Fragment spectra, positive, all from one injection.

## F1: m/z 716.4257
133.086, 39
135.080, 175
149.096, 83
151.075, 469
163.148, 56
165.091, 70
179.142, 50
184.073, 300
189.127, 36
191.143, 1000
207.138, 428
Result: Low-mass fragments fit 163.148 C12H19+, 149.096 C10H13O+, 135.080 C9H11O+. Ranked ion formulas (unconfirmed): C40H63NO8P+ (score 0.25, explains 94%). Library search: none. RT = 593 s

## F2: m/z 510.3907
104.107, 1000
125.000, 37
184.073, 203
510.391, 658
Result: Likely the lipid LPC O-18:0 (C26H56NO6P, [M+H]+). RT = 597 s.
Peak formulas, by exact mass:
- 104.107 = C5H14NO+
- 184.073 = C5H15NO4P+
- 510.391 = C26H57NO6P+ (precursor)

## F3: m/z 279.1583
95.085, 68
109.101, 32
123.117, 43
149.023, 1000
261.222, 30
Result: Tentatively Dibutyl phthalate, CCCCOC(=O)c1ccccc1C(=O)OCCCC or a related isomer (C16H22O4, [M+H]+). Likely class: Benzene and substituted derivatives. RT = 551 s.
Possible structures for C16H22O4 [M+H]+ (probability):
- Dibutyl phthalate, CCCCOC(=O)c1ccccc1C(=O)OCCCC: 51%
- Diisobutyl phthalate, CC(C)COC(=O)c1ccccc1C(=O)OCC(C)C: 7%
- MEHP, CCCCC(CC)COC(=O)c1ccccc1C(=O)O: 5%
- not listed: 37%
Peak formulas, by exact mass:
- 95.085 = C7H11+ (C9H12O4 lost)
- 123.117 = C9H15+ (C7H8O4 lost)
- 149.023 = C8H5O3+ (C8H18O lost)

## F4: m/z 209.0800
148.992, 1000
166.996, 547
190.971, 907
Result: Tentative composition C11H13O4+. This scan alone may not settle the call. Much of the strong signal is not assigned to this ion. RT = 568 s

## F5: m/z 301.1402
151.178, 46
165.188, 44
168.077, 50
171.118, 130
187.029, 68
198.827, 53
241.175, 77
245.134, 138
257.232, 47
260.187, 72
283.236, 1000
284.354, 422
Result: Tentative composition C16H22NaO4+. This scan alone may not settle the call. RT = 575 s

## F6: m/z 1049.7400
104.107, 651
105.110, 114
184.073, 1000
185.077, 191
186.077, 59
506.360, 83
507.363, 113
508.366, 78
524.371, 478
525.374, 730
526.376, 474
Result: Composition C52H109N2O14P2+; not identified further. What was isolated is the M+2 isotope of that ion. RT = 544 s

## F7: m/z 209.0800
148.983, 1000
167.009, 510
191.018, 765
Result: Tentative composition C11H13O4+. This scan alone may not settle the call. Much of the strong signal is not assigned to this ion. RT = 579 s

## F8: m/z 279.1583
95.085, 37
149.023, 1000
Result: Tentatively Dibutyl phthalate, CCCCOC(=O)c1ccccc1C(=O)OCCCC or a related isomer (C16H22O4, [M+H]+). Likely class: Benzene and substituted derivatives. RT = 561 s.
Possible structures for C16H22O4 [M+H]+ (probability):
- Dibutyl phthalate, CCCCOC(=O)c1ccccc1C(=O)OCCCC: 52%
- Diisobutyl phthalate, CC(C)COC(=O)c1ccccc1C(=O)OCC(C)C: 7%
- MEHP, CCCCC(CC)COC(=O)c1ccccc1C(=O)O: 5%
- not listed: 36%
Peak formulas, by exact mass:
- 149.023 = C8H5O3+ (C8H18O lost)

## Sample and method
Sample origin: Homo sapiens
MS platform: LTQ Velos ETD
Method: LC-MS/MS lipidomics, positive mode
Clinical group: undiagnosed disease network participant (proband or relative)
Material: blood plasma
Title: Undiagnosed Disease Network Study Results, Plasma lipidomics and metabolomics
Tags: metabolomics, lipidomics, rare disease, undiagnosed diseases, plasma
